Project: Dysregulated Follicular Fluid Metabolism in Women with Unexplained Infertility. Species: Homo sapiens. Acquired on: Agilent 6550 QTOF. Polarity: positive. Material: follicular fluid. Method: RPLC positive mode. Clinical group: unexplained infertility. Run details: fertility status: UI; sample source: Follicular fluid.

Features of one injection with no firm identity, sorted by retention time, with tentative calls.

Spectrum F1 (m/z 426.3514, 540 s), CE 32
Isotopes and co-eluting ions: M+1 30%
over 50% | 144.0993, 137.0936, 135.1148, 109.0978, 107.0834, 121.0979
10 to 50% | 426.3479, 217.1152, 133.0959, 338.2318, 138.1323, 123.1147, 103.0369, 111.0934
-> Low-mass fragments fit 135.1148 C10H15+, 133.0959 C5H13N2O2+. Formula: undetermined. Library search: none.

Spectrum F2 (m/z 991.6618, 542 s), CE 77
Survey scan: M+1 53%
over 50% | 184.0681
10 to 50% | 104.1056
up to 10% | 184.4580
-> Probably LPC 16:0, C24H50NO7P, as [2M+H]+. This ion alone may not settle the call. Estimated probability 0.70.
Peak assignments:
  104.1056 C5H14NO+

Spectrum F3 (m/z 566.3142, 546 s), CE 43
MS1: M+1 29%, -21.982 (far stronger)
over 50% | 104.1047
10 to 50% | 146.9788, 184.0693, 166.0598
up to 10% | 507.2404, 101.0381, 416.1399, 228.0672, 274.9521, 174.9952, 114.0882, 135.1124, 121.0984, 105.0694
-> Ion formula probably C28H50NNaO7P+. This ion alone may not settle the call. Some main peaks are unassigned, so the spectrum may be mixed.
